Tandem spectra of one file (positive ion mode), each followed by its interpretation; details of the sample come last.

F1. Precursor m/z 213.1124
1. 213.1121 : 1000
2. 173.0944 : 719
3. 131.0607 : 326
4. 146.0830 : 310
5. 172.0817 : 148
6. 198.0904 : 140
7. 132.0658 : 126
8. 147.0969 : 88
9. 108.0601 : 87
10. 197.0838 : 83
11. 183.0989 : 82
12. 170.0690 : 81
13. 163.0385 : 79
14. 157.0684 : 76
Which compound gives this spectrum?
C12H13N4+; most likely C12H12N4 as [M+H]+. No structure assigned. This scan alone may not settle the call. tR 792 s.
Assigned peaks: 131.0607 = C8H7N2+; 146.0830 = C9H10N2+•; 173.0944 = C10H11N3+•; 198.0904 = C11H10N4+•; 213.1121 = C12H13N4+ (precursor)
Ranked candidates for C12H12N4 [M+H]+: 0.13 CN=c1[nH]cnc2c1[nH]c1ccc(C)cc12; 0.05 2,7,8-trimethyl-6H-imidazo[4,5-f]quinoxaline, Cc1nc2ccc3[nH]c(C)c(C)nc3c2n1; 0.03 Cc1c(N)cnc2c1nc1c(C)cccn12; 0.79 not listed

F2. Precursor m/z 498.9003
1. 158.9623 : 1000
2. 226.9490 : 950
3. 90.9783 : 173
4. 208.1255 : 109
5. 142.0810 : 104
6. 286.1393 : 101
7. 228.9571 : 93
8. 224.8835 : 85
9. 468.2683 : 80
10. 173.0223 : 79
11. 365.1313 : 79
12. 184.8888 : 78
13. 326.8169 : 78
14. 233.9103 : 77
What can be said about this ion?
Reads as inorganic or metal-containing ion. tR 796 s.

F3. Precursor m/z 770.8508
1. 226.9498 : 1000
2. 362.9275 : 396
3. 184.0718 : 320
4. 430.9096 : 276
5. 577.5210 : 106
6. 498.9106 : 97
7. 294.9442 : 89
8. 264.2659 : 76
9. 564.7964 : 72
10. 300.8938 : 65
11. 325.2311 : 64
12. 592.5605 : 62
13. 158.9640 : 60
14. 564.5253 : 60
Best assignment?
Probably not a sample metabolite as such: salt cluster ion, C11H7O18F6Na10+. This scan alone may not settle the call. tR 796 s.

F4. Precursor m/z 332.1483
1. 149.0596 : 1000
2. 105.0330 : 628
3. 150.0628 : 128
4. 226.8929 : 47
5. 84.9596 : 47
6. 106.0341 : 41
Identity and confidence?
[M+NH4]+ of C18H18O5: Diethylene glycol dibenzoate, O=C(OCCOCCOC(=O)c1ccccc1)c1ccccc1. Class: Benzene and substituted derivatives. This scan alone may not settle the call. tR 810 s.
Assigned peaks: 105.0330 = C7H5O+ benzoyl; 149.0596 = C9H9O2+ (piece *CCOC(=O)c1ccccc1)
Ranked candidates for C18H18O5 [M+NH4]+: 0.91 Diethylene glycol dibenzoate, O=C(OCCOCCOC(=O)c1ccccc1)c1ccccc1; 0.09 not listed

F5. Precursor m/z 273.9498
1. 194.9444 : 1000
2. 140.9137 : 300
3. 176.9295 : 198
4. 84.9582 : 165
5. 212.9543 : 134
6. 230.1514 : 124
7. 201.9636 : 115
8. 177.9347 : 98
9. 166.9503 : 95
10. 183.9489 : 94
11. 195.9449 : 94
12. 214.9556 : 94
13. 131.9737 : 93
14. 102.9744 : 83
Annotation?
Reads as inorganic or metal-containing ion. tR 806 s.

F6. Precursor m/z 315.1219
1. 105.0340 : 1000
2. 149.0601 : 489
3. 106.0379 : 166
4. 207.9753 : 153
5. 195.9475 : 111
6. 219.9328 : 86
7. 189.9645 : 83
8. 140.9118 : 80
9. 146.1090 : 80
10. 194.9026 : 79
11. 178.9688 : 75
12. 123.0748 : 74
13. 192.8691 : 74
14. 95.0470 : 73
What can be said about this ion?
Likely Diethylene glycol dibenzoate, O=C(OCCOCCOC(=O)c1ccccc1)c1ccccc1 or a close isomer (C18H18O5, [M+H]+). tR 807 s.
Assigned peaks: 105.0340 = C7H5O+; 149.0601 = C9H9O2+
Ranked candidates for C18H18O5 [M+H]+: 0.43 Diethylene glycol dibenzoate, O=C(OCCOCCOC(=O)c1ccccc1)c1ccccc1; 0.05 2-[2-(2-benzoyloxyethoxy)ethyl]benzoic acid, O=C(OCCOCCc1ccccc1C(=O)O)c1ccccc1; 0.52 not listed

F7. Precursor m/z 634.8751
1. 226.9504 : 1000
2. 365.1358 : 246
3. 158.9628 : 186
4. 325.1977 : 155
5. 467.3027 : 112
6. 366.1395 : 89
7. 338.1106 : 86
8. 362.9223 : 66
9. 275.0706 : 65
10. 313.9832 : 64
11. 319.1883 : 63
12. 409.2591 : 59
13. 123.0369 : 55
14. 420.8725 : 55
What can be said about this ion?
Reads as inorganic or metal-containing ion. This scan alone may not settle the call. tR 798 s.

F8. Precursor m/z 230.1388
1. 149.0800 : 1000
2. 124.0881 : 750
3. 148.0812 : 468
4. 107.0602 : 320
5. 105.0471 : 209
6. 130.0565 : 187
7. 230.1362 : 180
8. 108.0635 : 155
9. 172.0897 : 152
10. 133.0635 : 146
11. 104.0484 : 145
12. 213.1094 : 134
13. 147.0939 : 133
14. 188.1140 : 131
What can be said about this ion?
The ion is C12H16N5+. This scan alone may not settle the call. Much of the strong signal is not assigned to this ion. tR 793 s.

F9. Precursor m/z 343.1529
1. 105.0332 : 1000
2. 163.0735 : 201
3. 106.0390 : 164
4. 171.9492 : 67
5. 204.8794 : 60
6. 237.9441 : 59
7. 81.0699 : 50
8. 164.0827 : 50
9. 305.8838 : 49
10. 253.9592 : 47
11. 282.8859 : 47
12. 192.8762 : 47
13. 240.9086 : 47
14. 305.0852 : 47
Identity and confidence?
C20H23O5+; most likely C20H22O5 as [M+H]+. No structure assigned. tR 828 s.
Assigned peaks: 81.0699 = C6H9+; 105.0332 = C7H5O+
Ranked candidates for C20H22O5 [M+H]+: 0.43 Di(propylene glycol) dibenzoate, CC(COCC(C)OC(=O)c1ccccc1)OC(=O)c1ccccc1; 0.09 2-(2-benzoyloxypropoxy)propyl benzoate, CC(COC(=O)c1ccccc1)OCC(C)OC(=O)c1ccccc1; 0.04 3-(2-benzoyloxypropoxy)propyl benzoate, CC(COCCCOC(=O)c1ccccc1)OC(=O)c1ccccc1; 0.44 not listed

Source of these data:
Species: Homo sapiens
Instrument: maXis
Study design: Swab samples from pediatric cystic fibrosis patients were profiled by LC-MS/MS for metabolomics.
Clinical group: pediatric cystic fibrosis
Method: maXis LC-MS/MS
Title: Pediatric CF samples
